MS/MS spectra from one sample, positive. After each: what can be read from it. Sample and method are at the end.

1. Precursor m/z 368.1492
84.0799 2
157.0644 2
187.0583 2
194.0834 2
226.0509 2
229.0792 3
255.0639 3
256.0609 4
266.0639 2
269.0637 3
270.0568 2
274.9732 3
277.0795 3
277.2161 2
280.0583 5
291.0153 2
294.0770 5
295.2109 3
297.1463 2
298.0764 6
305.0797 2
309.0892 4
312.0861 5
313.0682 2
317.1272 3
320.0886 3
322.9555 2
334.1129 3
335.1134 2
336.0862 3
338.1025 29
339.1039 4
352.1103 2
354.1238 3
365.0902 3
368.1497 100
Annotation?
C21H22NO5+; most likely C21H21NO5 as [M+H]+. No structure assigned. Elutes at 7.7 min.

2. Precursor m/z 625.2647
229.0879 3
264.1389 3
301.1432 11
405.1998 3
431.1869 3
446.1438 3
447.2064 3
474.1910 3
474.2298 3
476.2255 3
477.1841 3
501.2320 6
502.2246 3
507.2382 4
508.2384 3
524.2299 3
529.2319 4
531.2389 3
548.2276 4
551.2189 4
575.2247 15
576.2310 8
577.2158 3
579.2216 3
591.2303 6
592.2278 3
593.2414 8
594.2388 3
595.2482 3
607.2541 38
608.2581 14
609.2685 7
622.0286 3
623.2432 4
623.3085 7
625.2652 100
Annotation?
Tentative composition C35H37N4O7+. Elutes at 7.7 min.

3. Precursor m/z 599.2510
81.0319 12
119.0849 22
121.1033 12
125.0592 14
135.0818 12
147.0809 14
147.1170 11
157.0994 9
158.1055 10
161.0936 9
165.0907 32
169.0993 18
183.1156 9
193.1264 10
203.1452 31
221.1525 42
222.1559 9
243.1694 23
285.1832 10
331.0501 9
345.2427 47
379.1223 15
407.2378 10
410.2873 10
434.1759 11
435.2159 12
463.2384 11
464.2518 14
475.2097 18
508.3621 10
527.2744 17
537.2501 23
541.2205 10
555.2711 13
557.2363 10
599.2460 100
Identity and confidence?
Small ions: 147.1170 C11H15+, 125.0592 C7H9O2+, 119.0849 C9H11+. Elutes at 7.7 min.

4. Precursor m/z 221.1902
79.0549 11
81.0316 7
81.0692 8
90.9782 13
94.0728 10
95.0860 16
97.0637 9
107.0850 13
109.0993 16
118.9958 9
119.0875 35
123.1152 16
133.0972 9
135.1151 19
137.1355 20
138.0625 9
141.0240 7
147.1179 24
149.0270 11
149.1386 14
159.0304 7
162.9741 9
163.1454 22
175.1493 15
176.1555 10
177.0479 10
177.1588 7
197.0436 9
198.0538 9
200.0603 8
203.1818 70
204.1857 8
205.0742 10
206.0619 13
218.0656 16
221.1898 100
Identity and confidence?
Composition C15H25O+; not identified further. Elutes at 7.7 min.

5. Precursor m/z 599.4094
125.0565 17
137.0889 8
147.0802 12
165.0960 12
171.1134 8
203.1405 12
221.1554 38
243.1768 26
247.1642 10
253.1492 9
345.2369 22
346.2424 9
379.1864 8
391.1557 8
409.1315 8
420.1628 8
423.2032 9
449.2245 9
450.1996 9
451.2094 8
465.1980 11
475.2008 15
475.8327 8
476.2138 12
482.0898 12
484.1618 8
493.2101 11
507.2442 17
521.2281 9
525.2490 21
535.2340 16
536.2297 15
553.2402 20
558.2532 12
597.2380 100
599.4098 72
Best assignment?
Tentative composition C40H55O4+. A better scan would help confirm this. Some main peaks are unassigned, so the spectrum may be mixed. Elutes at 7.7 min.

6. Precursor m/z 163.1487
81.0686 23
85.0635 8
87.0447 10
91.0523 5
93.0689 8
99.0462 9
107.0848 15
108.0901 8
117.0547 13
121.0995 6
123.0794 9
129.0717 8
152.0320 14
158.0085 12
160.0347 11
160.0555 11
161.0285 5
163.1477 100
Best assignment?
Tentative composition C12H19+. A better scan would help confirm this. Elutes at 7.7 min.

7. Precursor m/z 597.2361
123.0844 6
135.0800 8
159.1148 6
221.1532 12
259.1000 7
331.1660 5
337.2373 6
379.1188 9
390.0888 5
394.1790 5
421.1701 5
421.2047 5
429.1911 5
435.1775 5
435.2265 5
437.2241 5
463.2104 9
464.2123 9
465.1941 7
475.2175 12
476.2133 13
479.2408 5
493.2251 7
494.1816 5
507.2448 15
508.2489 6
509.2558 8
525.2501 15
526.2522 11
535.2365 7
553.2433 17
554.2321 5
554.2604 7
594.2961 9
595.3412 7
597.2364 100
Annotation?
Mass differences fit C5H8O4 to 465.1941, C6H8O6 to 421.2047. Small ions: 135.0800 C9H11O+. Elutes at 7.8 min.

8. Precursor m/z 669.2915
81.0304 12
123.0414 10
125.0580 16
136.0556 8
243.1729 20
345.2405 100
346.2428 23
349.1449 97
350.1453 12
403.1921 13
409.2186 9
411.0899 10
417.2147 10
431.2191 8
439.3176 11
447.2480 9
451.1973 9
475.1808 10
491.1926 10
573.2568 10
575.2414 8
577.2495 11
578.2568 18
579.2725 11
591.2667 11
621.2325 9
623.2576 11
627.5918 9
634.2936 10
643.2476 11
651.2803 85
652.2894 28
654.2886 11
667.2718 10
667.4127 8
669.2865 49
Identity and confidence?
Tentative composition C37H41N4O8+. A better scan would help confirm this. Confidence 0.88. Elutes at 7.8 min.
Peak formulas, by exact mass: 125.0580 = C5H7N3O+•; 243.1729 = C15H21N3+•; 345.2405 = C20H31N3O2+•; 349.1449 = C23H17N4+; 403.1921 = C27H23N4+; 451.1973 = C24H27N4O5+; 491.1926 = C26H27N4O6+ (loss of C11H14O2); 579.2725 = C35H37N3O5+•; 621.2325 = C35H33N4O7+ (loss of C2H8O); 651.2803 = C37H39N4O7+ (loss of H2O); 652.2894 = C37H40N4O7+•; 669.2865 = precursor

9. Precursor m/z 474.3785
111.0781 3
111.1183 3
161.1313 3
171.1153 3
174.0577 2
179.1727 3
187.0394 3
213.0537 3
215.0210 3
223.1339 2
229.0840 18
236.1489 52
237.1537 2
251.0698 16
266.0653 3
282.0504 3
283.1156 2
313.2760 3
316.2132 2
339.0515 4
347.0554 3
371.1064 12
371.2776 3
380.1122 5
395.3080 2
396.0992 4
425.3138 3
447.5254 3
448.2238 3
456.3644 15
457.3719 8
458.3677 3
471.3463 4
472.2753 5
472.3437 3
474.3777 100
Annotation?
Tentative composition C26H52NO6+. Elutes at 7.8 min.

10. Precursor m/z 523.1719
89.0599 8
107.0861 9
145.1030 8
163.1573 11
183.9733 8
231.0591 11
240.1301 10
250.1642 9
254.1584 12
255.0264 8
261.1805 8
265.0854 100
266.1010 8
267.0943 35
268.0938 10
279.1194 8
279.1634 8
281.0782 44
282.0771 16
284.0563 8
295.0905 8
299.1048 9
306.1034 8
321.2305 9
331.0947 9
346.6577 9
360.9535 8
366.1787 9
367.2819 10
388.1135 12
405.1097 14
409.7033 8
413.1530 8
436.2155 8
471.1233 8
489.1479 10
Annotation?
Small ions: 89.0599 C4H9O2+. Elutes at 7.8 min.

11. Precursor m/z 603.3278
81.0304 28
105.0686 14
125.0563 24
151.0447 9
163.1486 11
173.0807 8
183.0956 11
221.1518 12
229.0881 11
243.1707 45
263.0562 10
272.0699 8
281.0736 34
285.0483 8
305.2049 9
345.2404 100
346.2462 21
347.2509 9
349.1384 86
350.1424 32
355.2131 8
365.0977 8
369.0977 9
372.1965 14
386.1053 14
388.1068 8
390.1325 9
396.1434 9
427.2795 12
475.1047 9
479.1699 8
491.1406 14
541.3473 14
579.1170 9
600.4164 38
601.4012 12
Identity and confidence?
Small ions: 173.0807 C8H13O4+, 163.1486 C12H19+. Elutes at 7.8 min.

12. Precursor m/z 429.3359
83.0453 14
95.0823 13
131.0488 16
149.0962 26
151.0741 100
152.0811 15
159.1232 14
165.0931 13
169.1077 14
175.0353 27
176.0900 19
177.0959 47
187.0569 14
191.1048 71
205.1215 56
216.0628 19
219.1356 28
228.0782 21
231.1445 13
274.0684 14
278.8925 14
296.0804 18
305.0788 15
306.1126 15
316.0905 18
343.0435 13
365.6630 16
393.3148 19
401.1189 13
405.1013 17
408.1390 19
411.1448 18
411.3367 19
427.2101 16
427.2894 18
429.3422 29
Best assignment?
Tentative composition C28H45O3+. Some main peaks are unassigned, so the spectrum may be mixed. Elutes at 7.9 min.

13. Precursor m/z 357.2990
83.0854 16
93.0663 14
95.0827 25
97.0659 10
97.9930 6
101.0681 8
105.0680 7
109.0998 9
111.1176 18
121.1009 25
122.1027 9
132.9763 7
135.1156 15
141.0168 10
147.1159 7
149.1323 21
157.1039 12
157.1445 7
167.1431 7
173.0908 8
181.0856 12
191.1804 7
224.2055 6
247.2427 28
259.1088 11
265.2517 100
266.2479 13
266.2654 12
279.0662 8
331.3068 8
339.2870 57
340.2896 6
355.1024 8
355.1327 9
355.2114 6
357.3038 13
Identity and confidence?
Composition C21H41O4+; not identified further. Confidence 0.98. Elutes at 7.9 min.
Peak formulas, by exact mass: 83.0854 = C6H11+; 111.1176 = C8H15+; 121.1009 = C9H13+; 147.1159 = C11H15+; 149.1323 = C11H17+; 167.1431 = C11H19O+ (loss of C10H22O3); 247.2427 = C18H31+ (loss of C3H10O4); 265.2517 = C18H33O+ (loss of C3H8O3); 357.3038 = precursor

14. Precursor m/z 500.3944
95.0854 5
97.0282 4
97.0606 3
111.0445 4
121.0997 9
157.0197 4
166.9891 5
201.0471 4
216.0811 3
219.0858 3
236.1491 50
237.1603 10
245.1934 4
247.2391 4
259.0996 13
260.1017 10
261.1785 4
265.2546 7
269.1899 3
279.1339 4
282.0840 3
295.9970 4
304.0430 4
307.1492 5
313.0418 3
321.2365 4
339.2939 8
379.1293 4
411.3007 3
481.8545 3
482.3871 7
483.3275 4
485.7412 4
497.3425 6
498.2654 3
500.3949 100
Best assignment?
C28H54NO6+; most likely C28H53NO6 as [M+H]+. No structure assigned. Elutes at 7.9 min.

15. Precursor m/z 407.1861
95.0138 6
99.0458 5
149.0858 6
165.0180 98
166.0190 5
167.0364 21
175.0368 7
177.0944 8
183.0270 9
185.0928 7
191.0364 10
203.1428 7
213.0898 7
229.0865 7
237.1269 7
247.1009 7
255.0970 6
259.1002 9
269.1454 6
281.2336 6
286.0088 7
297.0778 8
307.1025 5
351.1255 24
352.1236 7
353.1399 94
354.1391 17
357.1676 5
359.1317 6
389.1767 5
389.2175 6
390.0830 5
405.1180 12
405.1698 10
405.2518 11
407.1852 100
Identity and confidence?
Tentative composition C25H27O5+. Elutes at 7.9 min.

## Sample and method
Species: Citrus sinensis
Instrument: maXis 4G
Preparation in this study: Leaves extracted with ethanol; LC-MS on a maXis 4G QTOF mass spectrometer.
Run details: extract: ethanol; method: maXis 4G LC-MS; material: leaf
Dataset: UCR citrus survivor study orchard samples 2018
